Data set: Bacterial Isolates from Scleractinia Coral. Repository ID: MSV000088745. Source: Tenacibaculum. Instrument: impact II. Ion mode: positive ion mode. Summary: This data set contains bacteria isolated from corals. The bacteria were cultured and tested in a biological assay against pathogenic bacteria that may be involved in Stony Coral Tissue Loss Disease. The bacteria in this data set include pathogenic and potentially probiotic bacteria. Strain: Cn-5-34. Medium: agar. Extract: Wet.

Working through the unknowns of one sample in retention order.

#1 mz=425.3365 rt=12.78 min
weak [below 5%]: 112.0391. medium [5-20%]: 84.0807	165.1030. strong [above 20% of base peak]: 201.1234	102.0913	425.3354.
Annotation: Candidate ion formulas, none certain: C24H45N2O4+, score 0.79. The first would be C24H44N2O4 as [M+H]+. If C24H45N2O4+: main product ions: 112.0391 C5H6NO2+, 102.0913 C5H12NO+, 84.0807 C5H10N+. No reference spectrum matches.

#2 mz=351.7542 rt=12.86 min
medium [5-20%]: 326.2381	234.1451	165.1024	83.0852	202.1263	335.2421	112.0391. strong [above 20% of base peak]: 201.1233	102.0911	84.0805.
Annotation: Low-mass fragments fit 112.0391 C5H6NO2+, 84.0805 C5H10N+, 83.0852 C6H11+. No formula scored well. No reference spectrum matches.

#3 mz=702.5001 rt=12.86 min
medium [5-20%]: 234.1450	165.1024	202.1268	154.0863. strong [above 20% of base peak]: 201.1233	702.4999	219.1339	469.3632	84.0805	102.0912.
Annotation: Ion C35H68N5O9+, likely [M+H]+ of C35H67N5O9; structure open. Likely class: Fatty Acyls. (p = 0.86).
Assigned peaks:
- 702.4999: precursor
- 469.3632: C26H49N2O5+
- 234.1450: C9H20N3O4+
- 219.1339: C9H19N2O4+
- 154.0863: C8H12NO2+
- 102.0912: C5H12NO+
- 84.0805: C5H10N+

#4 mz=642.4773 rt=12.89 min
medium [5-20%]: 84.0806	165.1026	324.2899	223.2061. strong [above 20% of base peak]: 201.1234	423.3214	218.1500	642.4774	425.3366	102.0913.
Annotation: Low-mass fragments fit 84.0806 C5H10N+. No formula scored well. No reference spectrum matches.

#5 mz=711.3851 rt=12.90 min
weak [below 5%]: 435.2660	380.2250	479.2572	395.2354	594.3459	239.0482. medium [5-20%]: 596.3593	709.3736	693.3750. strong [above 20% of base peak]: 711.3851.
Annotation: Mass differences fit H2O to 693.3750. Candidate ion formulas, none certain: C40H59N2O5S2+, score 0.15. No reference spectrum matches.

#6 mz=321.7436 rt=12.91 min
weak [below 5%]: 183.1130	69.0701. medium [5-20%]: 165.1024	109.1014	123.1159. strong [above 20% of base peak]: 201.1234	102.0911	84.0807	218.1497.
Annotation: Low-mass fragments fit 109.1014 C8H13+, 84.0807 C5H10N+. No formula scored well. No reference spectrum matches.

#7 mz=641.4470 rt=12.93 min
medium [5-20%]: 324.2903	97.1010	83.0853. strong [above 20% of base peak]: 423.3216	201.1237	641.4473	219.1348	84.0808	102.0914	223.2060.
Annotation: Ion C33H61N4O8+, likely [M+H]+ of C33H60N4O8; structure open. (p = 0.71).
Assigned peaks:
- 641.4473: precursor
- 423.3216: C24H43N2O4+
- 324.2903: C20H38NO2+
- 223.2060: C15H27O+
- 219.1348: C9H19N2O4+
- 102.0914: C5H12NO+
- 97.1010: C7H13+
- 84.0808: C5H10N+
- 83.0853: C6H11+
Structure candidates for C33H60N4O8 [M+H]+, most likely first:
- CC(C)CCCCCCCCCC=CC(=O)N(O)CCCCCNC(=O)CCC(=O)N(O)CCCCCNC(=O)CCC(=O)O (in silico) 12%
- not listed 88%

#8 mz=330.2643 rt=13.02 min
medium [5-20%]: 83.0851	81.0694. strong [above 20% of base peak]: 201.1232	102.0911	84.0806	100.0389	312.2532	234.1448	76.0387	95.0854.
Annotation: Ion C18H36NO4+, likely [M+H]+ of C18H35NO4; structure open. (p = 0.94).
Assigned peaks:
- 312.2532: C18H34NO3+ (loss of H2O)
- 102.0911: C5H12NO+
- 100.0389: C4H6NO2+
- 95.0854: C7H11+
- 84.0806: C5H10N+
- 83.0851: C6H11+
- 81.0694: C6H9+
- 76.0387: C2H6NO2+

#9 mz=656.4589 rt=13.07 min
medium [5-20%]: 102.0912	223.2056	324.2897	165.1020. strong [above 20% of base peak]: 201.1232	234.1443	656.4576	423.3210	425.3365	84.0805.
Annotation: Ion C33H62N5O8+, likely [M+H]+ of C33H61N5O8; structure open. (p = 0.77).
Assigned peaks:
- 656.4576: precursor
- 425.3365: C24H45N2O4+
- 423.3210: C24H43N2O4+
- 324.2897: C20H38NO2+
- 234.1443: C9H20N3O4+
- 223.2056: C15H27O+
- 102.0912: C5H12NO+
- 84.0805: C5H10N+
Structure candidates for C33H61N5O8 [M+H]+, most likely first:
- CC(C)CCCCCCCCCC=CC(=O)N(O)CCCCCNC(=O)CCC(=O)N(O)CCCCCNC(=O)CCC(=O)NO 44%
- not listed 56%

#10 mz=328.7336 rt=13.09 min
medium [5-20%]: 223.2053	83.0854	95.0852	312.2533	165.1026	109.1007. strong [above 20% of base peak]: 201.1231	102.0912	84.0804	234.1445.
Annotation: Low-mass fragments fit 109.1007 C8H13+, 95.0852 C7H11+, 84.0804 C5H10N+, 83.0854 C6H11+. No formula scored well. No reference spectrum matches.

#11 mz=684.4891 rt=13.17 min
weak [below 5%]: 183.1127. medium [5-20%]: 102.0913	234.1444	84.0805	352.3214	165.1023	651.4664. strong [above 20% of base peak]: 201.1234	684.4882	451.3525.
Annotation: Ion C35H66N5O8+, likely [M+H]+ of C35H65N5O8; structure open. (p = 0.73).
Assigned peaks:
- 684.4882: precursor
- 451.3525: C26H47N2O4+
- 352.3214: C22H42NO2+
- 234.1444: C9H20N3O4+
- 102.0913: C5H12NO+
- 84.0805: C5H10N+

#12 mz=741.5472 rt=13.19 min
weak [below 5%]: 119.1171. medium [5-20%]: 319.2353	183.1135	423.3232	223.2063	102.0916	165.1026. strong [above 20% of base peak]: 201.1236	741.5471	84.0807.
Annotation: Tentative composition C41H74N4NaO6+. This ion alone may not settle the call. (p = 0.61).
Assigned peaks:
- 741.5471: precursor
- 223.2063: C15H27O+
- 102.0916: C5H12NO+
- 84.0807: C5H10N+

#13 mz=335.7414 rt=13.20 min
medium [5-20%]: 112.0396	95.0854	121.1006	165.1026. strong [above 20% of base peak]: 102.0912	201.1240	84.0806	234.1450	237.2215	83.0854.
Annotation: Low-mass fragments fit 121.1006 C9H13+, 112.0396 C5H6NO2+, 95.0854 C7H11+, 84.0806 C5H10N+, 83.0854 C6H11+. No formula scored well. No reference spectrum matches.

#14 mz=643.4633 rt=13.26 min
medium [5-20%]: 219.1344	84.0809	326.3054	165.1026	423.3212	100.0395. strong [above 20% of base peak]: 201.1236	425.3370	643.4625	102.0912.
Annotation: Ion C33H63N4O8+, likely [M+H]+ of C33H62N4O8; structure open. Likely class: Fatty Acyls. (p = 0.86).
Assigned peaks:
- 643.4625: precursor
- 425.3370: C24H45N2O4+
- 423.3212: C24H43N2O4+
- 326.3054: C20H40NO2+
- 219.1344: C9H19N2O4+
- 102.0912: C5H12NO+
- 100.0395: C4H6NO2+
- 84.0809: C5H10N+
Structure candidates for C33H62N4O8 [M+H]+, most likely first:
- CC(C)CCCCCCCCCCCC(=O)N(O)CCCCCNC(=O)CCC(=O)N(O)CCCCCNC(=O)CCC(=O)O (in silico) 16%
- not listed 84%

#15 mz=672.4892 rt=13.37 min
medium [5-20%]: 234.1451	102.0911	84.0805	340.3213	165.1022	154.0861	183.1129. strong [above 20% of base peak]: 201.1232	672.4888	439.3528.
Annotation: Tentative composition C34H66N5O8+. (p = 0.83).
Assigned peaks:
- 672.4888: precursor
- 439.3528: C25H47N2O4+
- 340.3213: C21H42NO2+
- 234.1451: C9H20N3O4+
- 183.1129: C9H15N2O2+
- 154.0861: C8H12NO2+
- 102.0911: C5H12NO+
- 84.0805: C5H10N+
